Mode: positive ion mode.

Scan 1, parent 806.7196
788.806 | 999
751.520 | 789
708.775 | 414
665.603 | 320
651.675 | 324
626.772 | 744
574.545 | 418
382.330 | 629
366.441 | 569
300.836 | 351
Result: Tentative composition C50H96NO6+. It comes off at 69.4 min.

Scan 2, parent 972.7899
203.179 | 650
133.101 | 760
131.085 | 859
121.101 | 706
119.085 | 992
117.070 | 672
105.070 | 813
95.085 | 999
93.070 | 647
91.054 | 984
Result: Small ions: 133.101 C10H13+, 131.085 C10H11+, 121.101 C9H13+, 119.085 C9H11+, 117.070 C9H9+, 105.070 C8H9+, 95.085 C7H11+, 93.070 C7H9+, 91.054 C7H7+. Possible markers: 91.054 (benzyl or tropylium). No formula scored well. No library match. It comes off at 69.5 min.

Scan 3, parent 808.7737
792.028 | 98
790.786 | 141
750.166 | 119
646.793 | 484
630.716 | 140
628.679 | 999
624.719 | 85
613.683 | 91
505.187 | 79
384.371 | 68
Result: Tentative composition C51H102NO5+. This scan alone may not settle the call. It comes off at 69.6 min.

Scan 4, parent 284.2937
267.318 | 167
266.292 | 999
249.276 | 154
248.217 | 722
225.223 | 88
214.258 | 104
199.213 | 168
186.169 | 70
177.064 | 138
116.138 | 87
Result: Tentative composition C18H38NO+. It comes off at 69.6 min.

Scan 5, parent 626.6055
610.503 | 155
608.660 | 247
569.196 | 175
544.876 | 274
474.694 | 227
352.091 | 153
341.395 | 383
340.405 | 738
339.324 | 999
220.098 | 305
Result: Tentative composition C39H80NO4+. It comes off at 69.6 min.

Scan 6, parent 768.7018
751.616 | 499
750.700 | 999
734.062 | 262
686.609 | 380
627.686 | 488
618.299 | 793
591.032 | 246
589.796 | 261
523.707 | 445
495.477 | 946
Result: Tentative composition C47H94NO6+. This scan alone may not settle the call. It comes off at 69.6 min.

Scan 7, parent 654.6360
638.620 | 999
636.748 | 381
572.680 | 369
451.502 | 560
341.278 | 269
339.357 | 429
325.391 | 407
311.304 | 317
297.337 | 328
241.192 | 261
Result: Tentative composition C41H84NO4+. Some main peaks are unassigned, so the spectrum may be mixed. It comes off at 69.7 min.

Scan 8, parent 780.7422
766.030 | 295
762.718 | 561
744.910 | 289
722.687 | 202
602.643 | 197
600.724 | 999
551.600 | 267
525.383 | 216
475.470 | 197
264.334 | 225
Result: Tentative composition C49H98NO5+. It comes off at 69.7 min.

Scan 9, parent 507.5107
507.512 | 999 "C34H67O2+ precursor"
453.466 | 629 "C30H61O2+ (C4H6 lost)"
149.132 | 93 "C11H17+"
137.132 | 102 "C10H17+"
135.117 | 93 "C10H15+"
123.117 | 166 "C9H15+"
111.117 | 216 "C8H15+"
109.101 | 283 "C8H13+"
97.101 | 258 "C7H13+"
95.085 | 401 "C7H11+"
Result: Tentative composition C34H67O2+. It comes off at 69.8 min.

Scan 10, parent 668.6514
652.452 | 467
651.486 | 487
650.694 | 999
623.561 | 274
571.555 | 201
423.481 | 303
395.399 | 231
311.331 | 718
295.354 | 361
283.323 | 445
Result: The ion is C42H86NO4+. This scan alone may not settle the call. It comes off at 69.9 min.

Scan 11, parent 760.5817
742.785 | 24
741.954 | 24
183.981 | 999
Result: The ion is C42H83NO8P+. This scan alone may not settle the call. It comes off at 70.0 min.

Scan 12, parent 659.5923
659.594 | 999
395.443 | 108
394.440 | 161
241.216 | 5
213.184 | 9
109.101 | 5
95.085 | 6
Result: Tentative composition C41H80NaO4+. This ion alone may not settle the call. It comes off at 70.1 min.

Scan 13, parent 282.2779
282.279 | 999 "C18H36NO+ precursor"
265.252 | 332 "C18H33O+ (NH3 lost)"
247.241 | 369 "C18H31+ (H2O + NH3 lost)"
149.132 | 118 "C11H17+"
135.117 | 138 "C10H15+"
128.107 | 98 "C7H14NO+"
114.091 | 118 "C6H12NO+"
111.117 | 117 "C8H15+"
97.101 | 166 "C7H13+"
95.085 | 110 "C7H11+"
Result: A weak lead: FA 18:1 amide, C18H35NO, [M+H]+. It comes off at 70.1 min.

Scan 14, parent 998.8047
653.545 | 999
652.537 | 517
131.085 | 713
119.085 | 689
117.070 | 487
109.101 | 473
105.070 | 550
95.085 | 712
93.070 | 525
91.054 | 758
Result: Small ions: 131.085 C10H11+, 119.085 C9H11+, 117.070 C9H9+, 109.101 C8H13+, 105.070 C8H9+, 95.085 C7H11+, 93.070 C7H9+, 91.054 C7H7+. Possible markers: 91.054 (benzyl or tropylium). No formula scored well. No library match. It comes off at 70.1 min.

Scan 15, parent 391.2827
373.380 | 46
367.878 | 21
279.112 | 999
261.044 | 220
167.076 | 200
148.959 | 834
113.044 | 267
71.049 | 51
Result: Tentative composition C24H39O4+. This scan alone may not settle the call. Some main peaks are unassigned, so the spectrum may be mixed. It comes off at 70.2 min.

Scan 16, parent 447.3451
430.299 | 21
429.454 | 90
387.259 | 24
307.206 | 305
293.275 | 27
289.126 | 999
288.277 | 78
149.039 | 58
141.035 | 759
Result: Tentative composition C28H47O4+. This scan alone may not settle the call. Some main peaks are unassigned, so the spectrum may be mixed. It comes off at 70.2 min.

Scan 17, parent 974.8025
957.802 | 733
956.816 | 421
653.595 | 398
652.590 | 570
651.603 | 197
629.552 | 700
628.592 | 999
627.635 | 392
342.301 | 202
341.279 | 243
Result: Tentative composition C63H106NO6+. What was isolated is the M+2 isotope of that ion. It comes off at 70.3 min.

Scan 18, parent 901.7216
901.724 | 999 "C57H98NaO6+ precursor"
646.489 | 17
645.484 | 326 "C41H66NaO4+"
623.502 | 148
573.484 | 140 "C35H66NaO4+"
551.503 | 196 "C35H67O4+"
351.229 | 127 "C22H32NaO2+"
239.237 | 30 "C16H31O+"
109.101 | 20 "C8H13+"
95.085 | 26 "C7H11+"
Result: Tentative composition C57H98NaO6+. It comes off at 70.3 min.

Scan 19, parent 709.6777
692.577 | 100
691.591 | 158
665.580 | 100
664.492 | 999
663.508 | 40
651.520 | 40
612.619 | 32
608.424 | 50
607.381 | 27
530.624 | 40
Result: Tentative composition C44H89N2O4+. This ion alone may not settle the call. Some main peaks are unassigned, so the spectrum may be mixed. It comes off at 70.4 min.

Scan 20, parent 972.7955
955.778 | 402 "C63H103O6+ (NH3 lost)"
937.815 | 31
671.548 | 189 "C42H73NO5+•"
651.638 | 596
629.637 | 38
627.555 | 999 "C38H75O6+"
341.282 | 222 "C24H37O+"
311.206 | 35
287.192 | 49
269.163 | 50
Result: Tentative composition C63H106NO6+. It comes off at 70.5 min.

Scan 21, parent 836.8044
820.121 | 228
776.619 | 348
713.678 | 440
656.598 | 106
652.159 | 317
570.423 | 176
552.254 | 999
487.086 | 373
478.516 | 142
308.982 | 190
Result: Tentative composition C53H106NO5+. This scan alone may not settle the call. It comes off at 70.5 min.

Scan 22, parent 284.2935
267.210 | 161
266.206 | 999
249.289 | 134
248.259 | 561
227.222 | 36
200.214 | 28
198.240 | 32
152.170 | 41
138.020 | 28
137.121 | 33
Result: Tentative composition C18H38NO+. It comes off at 70.6 min.

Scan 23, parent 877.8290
622.529 | 287
621.532 | 999 "C38H71NO5+•"
599.603 | 52
574.548 | 143
573.503 | 563
551.490 | 85
327.276 | 43
Result: Tentative composition C55H109N2O5+. This ion alone may not settle the call. It comes off at 70.6 min.

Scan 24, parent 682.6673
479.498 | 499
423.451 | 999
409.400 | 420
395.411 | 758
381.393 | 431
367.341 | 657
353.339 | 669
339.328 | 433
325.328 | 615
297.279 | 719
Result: Tentative composition C43H88NO4+. It comes off at 70.7 min.

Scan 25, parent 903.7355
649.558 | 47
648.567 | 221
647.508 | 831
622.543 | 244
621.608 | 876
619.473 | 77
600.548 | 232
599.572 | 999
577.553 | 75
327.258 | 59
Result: The ion is C57H100NaO6+. This scan alone may not settle the call. It comes off at 70.7 min.

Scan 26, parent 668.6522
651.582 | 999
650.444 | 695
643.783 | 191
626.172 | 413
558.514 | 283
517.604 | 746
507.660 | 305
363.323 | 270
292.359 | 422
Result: Tentative composition C42H86NO4+. This scan alone may not settle the call. It comes off at 70.8 min.

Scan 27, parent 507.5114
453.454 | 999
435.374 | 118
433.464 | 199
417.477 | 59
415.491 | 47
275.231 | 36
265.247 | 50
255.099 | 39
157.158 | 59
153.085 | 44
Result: Tentative composition C34H67O2+. This scan alone may not settle the call. Some main peaks are unassigned, so the spectrum may be mixed. It comes off at 70.8 min.

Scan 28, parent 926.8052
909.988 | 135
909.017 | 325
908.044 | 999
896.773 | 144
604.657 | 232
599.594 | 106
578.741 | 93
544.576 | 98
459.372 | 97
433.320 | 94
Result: Tentative composition C59H106NO6+. What was isolated is the M+2 isotope of that ion. It comes off at 70.9 min.

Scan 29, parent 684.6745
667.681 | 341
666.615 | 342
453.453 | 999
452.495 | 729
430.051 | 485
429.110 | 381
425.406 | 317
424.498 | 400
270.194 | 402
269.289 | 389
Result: Likely siloxane background ion. This scan alone may not settle the call. It comes off at 70.9 min.

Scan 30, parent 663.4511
607.390 | 161 "C38H56O4P+ (C4H8 lost)"
551.328 | 675 "C34H48O4P+"
495.265 | 999 "C30H40O4P+"
439.202 | 136 "C26H32O4P+"
Result: [M+H]+ of C42H63O4P, probably Tris(2,4-di-tert-butylphenyl)phosphate, CC(C)(C)c1ccc(OP(=O)(Oc2ccc(C(C)(C)C)cc2C(C)(C)C)Oc2ccc(C(C)(C)C)cc2C(C)(C)C)c(C(C)(C)C)c1. Class: Organic phosphoric acids and derivatives. It comes off at 70.9 min.
Chance of each structure for C42H63O4P [M+H]+: Tris(2,4-di-tert-butylphenyl)phosphate, CC(C)(C)c1ccc(OP(=O)(Oc2ccc(C(C)(C)C)cc2C(C)(C)C)Oc2ccc(C(C)(C)C)cc2C(C)(C)C)c(C(C)(C)C)c1, p=80%; tris(3,5-ditert-butylphenyl) phosphate, CC(C)(C)c1cc(OP(=O)(Oc2cc(C(C)(C)C)cc(C(C)(C)C)c2)Oc2cc(C(C)(C)C)cc(C(C)(C)C)c2)cc(C(C)(C)C)c1, p=4%; something else, p=16%

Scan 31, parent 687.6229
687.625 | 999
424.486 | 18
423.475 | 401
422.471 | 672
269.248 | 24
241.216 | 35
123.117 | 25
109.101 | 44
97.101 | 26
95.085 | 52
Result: Tentative composition C43H84NaO4+. This ion alone may not settle the call. It comes off at 70.9 min.

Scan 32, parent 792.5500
651.531 | 999
341.304 | 118 "C21H41O3+"
310.307 | 89
267.267 | 85 "C18H35O+"
264.268 | 994 "C18H34N+"
184.073 | 260 "C5H15NO4P+"
131.085 | 121 "C10H11+"
119.085 | 89 "C9H11+"
109.101 | 98 "C8H13+"
95.085 | 145 "C7H11+"
Result: The ion is C45H79NO8P+. Class: Glycerophospholipids. It comes off at 71.1 min.

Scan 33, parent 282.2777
282.279 | 999 "C18H36NO+ precursor"
265.252 | 316 "C18H33O+ (NH3 lost)"
247.241 | 361 "C18H31+ (H2O + NH3 lost)"
149.132 | 118 "C11H17+"
135.117 | 130 "C10H15+"
128.107 | 97 "C7H14NO+"
114.091 | 125 "C6H12NO+"
111.117 | 111 "C8H15+"
97.101 | 161 "C7H13+"
95.085 | 110 "C7H11+"
Result: A weak lead: FA 18:1 amide, C18H35NO, [M+H]+. It comes off at 71.1 min.

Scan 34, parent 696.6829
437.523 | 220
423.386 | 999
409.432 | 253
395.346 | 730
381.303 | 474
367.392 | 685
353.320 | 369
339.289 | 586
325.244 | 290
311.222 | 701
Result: Tentative composition C44H90NO4+. It comes off at 71.2 min.

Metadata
Source: Mus musculus
MS platform: LTQ Orbitrap Velos
Study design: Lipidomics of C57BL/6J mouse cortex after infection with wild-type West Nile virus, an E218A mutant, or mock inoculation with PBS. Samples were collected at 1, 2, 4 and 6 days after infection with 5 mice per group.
Sample metadata: treatment: West Nile virus E218A mutant; material: brain cortex; strain: C57BL/6J; method: LC-MS/MS lipidomics, positive mode, C18 150 mm; time: 4 days; extract: MPLEx chloroform/methanol, lipid phase
Title: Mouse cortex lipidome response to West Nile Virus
Keywords: omics, lipidomics, WNV
